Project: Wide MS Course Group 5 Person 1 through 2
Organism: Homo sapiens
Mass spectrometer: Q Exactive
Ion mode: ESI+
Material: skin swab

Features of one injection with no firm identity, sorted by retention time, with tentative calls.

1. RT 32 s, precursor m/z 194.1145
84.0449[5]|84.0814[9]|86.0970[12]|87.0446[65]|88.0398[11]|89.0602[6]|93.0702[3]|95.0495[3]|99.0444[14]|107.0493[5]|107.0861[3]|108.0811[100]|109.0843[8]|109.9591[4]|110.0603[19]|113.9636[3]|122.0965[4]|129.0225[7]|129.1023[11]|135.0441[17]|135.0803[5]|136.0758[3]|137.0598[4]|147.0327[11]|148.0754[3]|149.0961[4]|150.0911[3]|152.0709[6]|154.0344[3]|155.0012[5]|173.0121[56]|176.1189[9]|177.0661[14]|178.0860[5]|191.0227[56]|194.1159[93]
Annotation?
Small ions: 129.1023 C6H13N2O+, 99.0444 C5H7O2+, 89.0602 C4H9O2+, 88.0398 C3H6NO2+, 87.0446 C4H7O2+, 86.0970 C5H12N+, 84.0814 C5H10N+.

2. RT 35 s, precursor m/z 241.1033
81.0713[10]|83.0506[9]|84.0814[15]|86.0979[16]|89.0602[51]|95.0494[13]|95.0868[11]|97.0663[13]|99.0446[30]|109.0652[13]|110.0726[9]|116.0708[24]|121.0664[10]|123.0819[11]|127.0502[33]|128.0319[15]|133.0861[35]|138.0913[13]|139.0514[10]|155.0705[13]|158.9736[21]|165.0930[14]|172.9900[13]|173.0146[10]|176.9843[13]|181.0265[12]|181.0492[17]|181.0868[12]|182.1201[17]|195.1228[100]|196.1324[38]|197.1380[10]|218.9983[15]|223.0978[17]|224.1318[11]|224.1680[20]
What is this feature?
Small ions: 133.0861 C6H13O3+, 99.0446 C5H7O2+, 89.0602 C4H9O2+. Often a marker: 133.0861 (polyethylene glycol unit), 89.0602 (polyethylene glycol unit); isomers are possible.

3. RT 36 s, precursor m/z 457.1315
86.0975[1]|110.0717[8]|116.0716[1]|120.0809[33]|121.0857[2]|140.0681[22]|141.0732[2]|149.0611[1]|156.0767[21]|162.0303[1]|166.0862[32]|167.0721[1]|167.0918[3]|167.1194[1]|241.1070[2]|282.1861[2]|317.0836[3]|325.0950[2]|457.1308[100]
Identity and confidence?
Small ions: 156.0767 C6H10N3O2+, 120.0809 C8H10N+. Often a marker: 120.0809 (phenylalanine immonium); isomers are possible.

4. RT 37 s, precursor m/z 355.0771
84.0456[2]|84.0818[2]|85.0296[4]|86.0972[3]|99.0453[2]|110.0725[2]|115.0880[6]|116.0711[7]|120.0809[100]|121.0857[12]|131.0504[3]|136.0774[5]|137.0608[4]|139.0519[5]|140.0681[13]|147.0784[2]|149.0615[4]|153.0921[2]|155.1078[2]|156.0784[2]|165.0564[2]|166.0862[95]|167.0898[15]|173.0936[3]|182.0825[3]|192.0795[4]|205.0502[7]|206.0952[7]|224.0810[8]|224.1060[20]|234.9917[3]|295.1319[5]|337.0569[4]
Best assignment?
Small ions: 120.0809 C8H10N+, 116.0711 C5H10NO2+. Often a marker: 120.0809 (phenylalanine immonium); isomers are possible.

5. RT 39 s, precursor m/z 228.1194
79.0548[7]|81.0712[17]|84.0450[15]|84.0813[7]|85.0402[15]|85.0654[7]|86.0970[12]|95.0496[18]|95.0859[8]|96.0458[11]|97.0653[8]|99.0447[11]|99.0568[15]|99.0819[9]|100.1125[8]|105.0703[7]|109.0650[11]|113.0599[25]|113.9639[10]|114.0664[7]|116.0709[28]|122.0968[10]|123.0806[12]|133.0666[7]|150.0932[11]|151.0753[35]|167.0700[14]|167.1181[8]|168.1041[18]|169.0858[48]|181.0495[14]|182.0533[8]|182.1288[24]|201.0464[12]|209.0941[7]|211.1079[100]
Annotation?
Small ions: 116.0709 C5H10NO2+, 100.1125 C6H14N+, 86.0970 C5H12N+, 85.0654 C5H9O+, 84.0813 C5H10N+.

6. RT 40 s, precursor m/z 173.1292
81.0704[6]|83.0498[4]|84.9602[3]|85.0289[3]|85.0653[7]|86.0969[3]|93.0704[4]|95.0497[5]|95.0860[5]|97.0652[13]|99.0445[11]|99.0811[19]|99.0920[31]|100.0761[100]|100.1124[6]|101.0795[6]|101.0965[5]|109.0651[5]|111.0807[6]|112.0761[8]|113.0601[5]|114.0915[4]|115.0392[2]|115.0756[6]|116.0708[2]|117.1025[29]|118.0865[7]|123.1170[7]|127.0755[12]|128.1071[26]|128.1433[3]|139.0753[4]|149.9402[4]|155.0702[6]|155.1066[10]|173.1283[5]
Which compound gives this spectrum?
Likely formula C8H16N2O2 ([M+H]+, ion C8H17N2O2+). Class: Carboxylic acids and derivatives.
Peaks: 81.0704: C6H9+; 85.0653: C5H9O+; 93.0704: C7H9+; 95.0497: C6H7O+; 95.0860: C7H11+; 97.0652: C6H9O+; 99.0445: C5H7O2+; 99.0811: C6H11O+; 99.0920: C5H11N2+; 100.0761: C5H10NO+; 100.1124: C6H14N+; 101.0965: C6H13O+; 109.0651: C7H9O+; 111.0807: C7H11O+; 112.0761: C6H10NO+; 113.0601: C6H9O2+; 114.0915: C6H12NO+; 115.0756: C6H11O2+; 117.1025: C5H13N2O+; 118.0865: C5H12NO2+; 127.0755: C7H11O2+; 128.1071: C7H14NO+; 173.1283: precursor

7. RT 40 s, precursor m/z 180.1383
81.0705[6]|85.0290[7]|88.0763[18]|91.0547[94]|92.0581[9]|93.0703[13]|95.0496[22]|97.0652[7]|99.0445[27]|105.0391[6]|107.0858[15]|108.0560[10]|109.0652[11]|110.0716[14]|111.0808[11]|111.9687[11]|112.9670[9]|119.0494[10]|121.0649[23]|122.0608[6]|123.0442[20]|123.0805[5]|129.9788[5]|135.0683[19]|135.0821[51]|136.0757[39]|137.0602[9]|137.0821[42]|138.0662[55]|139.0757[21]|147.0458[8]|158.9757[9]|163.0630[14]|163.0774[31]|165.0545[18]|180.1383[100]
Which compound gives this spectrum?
Ion formula probably C11H18NO+.

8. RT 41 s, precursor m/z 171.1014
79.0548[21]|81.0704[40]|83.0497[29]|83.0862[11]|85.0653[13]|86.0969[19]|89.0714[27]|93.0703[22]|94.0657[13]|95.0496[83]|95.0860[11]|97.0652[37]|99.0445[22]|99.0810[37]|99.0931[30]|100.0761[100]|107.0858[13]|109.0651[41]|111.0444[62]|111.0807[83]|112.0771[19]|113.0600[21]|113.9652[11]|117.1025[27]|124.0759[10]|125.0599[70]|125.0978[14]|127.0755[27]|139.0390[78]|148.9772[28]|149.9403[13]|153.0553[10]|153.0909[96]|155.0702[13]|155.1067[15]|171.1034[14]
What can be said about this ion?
Losses from the precursor: H2O to 153.0909, C2H6O to 125.0599, C2H4O2 to 111.0807, CH2O2 + H2O to 107.0858. Small ions: 155.1067 C9H15O2+, 155.0702 C8H11O3+, 127.0755 C7H11O2+, 125.0599 C7H9O2+, 124.0759 C7H10NO+, 117.1025 C5H13N2O+, 113.0600 C6H9O2+, 111.0807 C7H11O+, 111.0444 C6H7O2+, 109.0651 C7H9O+, 107.0858 C8H11+, 100.0761 C5H10NO+, 99.0810 C6H11O+, 99.0445 C5H7O2+, 97.0652 C6H9O+, 95.0860 C7H11+, 95.0496 C6H7O+, 94.0657 C6H8N+, 93.0703 C7H9+, 85.0653 C5H9O+, 83.0862 C6H11+, 83.0497 C5H7O+, 81.0704 C6H9+, 79.0548 C6H7+.

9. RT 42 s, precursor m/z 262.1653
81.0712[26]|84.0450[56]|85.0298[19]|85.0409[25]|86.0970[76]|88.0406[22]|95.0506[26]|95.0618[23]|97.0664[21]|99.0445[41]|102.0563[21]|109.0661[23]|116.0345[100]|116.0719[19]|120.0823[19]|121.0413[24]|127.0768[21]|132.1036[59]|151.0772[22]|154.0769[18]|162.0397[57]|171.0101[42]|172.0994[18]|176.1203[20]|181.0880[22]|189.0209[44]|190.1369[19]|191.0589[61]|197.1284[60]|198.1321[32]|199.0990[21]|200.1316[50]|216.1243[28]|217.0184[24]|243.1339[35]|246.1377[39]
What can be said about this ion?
Losses from the precursor: C2H6O to 216.1243. Small ions: 116.0345 C4H6NO3+, 99.0445 C5H7O2+, 86.0970 C5H12N+, 84.0450 C4H6NO+. Often a marker: 86.0970 (leucine or isoleucine immonium), 84.0450 (glutamate or glutamine fragment); isomers are possible.

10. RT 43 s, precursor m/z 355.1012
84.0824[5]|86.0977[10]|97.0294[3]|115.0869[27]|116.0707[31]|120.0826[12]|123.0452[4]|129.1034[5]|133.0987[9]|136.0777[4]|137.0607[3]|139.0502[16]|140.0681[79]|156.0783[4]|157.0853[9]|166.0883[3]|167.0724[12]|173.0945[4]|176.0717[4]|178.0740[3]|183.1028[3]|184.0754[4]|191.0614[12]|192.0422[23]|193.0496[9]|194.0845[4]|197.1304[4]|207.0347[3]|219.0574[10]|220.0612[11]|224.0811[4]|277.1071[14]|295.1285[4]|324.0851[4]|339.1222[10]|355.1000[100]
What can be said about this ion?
Losses from the precursor: C6H10O5 to 193.0496. Small ions: 139.0502 C6H7N2O2+, 116.0707 C5H10NO2+, 115.0869 C5H11N2O+.

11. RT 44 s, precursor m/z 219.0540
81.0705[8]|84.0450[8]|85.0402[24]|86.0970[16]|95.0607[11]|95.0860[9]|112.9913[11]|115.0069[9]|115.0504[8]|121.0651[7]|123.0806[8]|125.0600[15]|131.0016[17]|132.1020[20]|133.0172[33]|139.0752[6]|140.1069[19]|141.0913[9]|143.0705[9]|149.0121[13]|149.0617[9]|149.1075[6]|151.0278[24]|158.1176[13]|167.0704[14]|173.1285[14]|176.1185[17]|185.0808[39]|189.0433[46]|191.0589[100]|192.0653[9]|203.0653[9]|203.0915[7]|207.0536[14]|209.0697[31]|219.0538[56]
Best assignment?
Losses from the precursor: CO to 191.0589, CH2O to 189.0433. Small ions: 143.0705 C7H11O3+, 125.0600 C7H9O2+, 115.0504 C4H7N2O2+, 95.0607 C5H7N2+, 86.0970 C5H12N+, 85.0402 C3H5N2O+, 84.0450 C4H6NO+, 81.0705 C6H9+. Often a marker: 86.0970 (leucine or isoleucine immonium); isomers are possible.

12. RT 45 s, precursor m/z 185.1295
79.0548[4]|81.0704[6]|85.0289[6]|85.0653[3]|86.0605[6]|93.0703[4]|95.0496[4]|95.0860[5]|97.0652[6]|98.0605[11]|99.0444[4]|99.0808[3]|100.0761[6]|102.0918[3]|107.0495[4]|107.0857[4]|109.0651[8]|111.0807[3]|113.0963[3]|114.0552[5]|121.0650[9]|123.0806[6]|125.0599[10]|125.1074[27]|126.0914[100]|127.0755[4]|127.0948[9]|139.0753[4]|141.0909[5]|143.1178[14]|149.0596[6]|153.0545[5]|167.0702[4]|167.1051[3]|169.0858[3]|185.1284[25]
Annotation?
Likely formula C9H16N2O2 ([M+H]+, ion C9H17N2O2+).
Ranked candidates for C9H16N2O2 [M+H]+: N-[3-(2-oxopyrrolidin-1-yl)propyl]acetamide, CC(=O)NCCCN1CCCC1=O (0.47); none of these (0.53)
Peaks: 79.0548: C6H7+; 81.0704: C6H9+; 85.0289: C4H5O2+; 86.0605: C4H8NO+; 95.0860: C7H11+; 97.0652: C6H9O+; 98.0605: C5H8NO+; 100.0761: C5H10NO+; 109.0651: C7H9O+; 114.0552: C5H8NO2+; 121.0650: C8H9O+; 125.0599: C7H9O2+; 125.1074: C7H13N2+; 126.0914: C7H12NO+; 139.0753: C8H11O2+; 141.0909: C8H13O2+; 143.1178: C7H15N2O+; 185.1284: precursor

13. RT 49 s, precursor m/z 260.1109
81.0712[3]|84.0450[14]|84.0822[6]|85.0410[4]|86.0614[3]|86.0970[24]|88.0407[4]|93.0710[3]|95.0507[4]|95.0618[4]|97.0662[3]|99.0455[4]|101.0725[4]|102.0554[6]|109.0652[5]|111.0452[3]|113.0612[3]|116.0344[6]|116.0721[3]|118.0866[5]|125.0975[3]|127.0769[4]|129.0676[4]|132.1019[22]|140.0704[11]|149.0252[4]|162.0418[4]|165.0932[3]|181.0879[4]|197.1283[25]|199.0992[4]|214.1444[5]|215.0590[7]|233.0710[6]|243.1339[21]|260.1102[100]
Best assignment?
Small ions: 132.1019 C6H14NO2+, 118.0866 C5H12NO2+, 109.0652 C7H9O+, 102.0554 C4H8NO2+, 86.0970 C5H12N+, 84.0450 C4H6NO+. Often a marker: 86.0970 (leucine or isoleucine immonium), 84.0450 (glutamate or glutamine fragment); isomers are possible.

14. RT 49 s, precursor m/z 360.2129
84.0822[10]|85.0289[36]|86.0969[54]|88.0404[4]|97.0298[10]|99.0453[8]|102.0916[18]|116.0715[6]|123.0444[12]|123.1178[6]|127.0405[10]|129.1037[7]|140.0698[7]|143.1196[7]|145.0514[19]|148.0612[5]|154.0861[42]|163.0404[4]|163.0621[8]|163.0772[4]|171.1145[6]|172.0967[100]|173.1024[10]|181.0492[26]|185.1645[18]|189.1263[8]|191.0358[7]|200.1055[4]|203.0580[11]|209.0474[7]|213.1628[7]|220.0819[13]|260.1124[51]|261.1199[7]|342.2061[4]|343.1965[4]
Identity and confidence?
Ranked ion formulas (unconfirmed): C16H30N3O6+ (score 0.78, explains 71%). If right, neutral C16H29N3O6, [M+H]+. Assuming C16H30N3O6+: fragment formulas: 260.1124 C11H18NO6+, 220.0819 C8H14NO6+, 185.1645 C10H21N2O+, 181.0492 C9H9O4+, 172.0967 C8H14NO3+, 154.0861 C8H12NO2+, 148.0612 C5H10NO4+, 140.0698 C7H10NO2+, 123.1178 C9H15+, 123.0444 C7H7O2+, 116.0715 C5H10NO2+, 102.0916 C5H12NO+, 86.0969 C5H12N+, 85.0289 C4H5O2+.

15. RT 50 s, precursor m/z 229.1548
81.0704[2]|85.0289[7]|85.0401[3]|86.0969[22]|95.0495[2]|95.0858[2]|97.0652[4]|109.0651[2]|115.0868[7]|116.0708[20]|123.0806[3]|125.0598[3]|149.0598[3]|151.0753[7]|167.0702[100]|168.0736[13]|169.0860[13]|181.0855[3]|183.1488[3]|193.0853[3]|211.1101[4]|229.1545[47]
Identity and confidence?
Likely formula C11H20N2O3 ([M+H]+, ion C11H21N2O3+). Much of the strong signal is not assigned to this ion.

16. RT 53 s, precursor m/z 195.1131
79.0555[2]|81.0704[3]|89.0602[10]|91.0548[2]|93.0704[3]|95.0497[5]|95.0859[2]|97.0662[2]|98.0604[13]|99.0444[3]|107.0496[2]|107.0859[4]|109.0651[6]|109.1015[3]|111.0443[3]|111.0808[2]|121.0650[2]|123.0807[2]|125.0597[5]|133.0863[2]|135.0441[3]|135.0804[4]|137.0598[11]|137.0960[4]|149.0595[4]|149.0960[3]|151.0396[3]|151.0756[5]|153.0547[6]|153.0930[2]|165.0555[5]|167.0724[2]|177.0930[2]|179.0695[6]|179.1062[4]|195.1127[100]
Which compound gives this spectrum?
Ion formula probably C10H15N2O2+. A better scan would help confirm this.
Peaks: 81.0704: C6H9+; 91.0548: C7H7+; 93.0704: C7H9+; 95.0497: C6H7O+; 95.0859: C7H11+; 98.0604: C5H8NO+; 99.0444: C5H7O2+; 107.0496: C7H7O+; 107.0859: C8H11+; 109.0651: C7H9O+; 109.1015: C8H13+; 111.0443: C6H7O2+; 111.0808: C7H11O+; 121.0650: C8H9O+; 125.0597: C7H9O2+; 135.0441: C8H7O2+; 135.0804: C9H11O+; 137.0598: C8H9O2+; 137.0960: C9H13O+; 149.0595: C9H9O2+; 151.0756: C9H11O2+; 195.1127: precursor
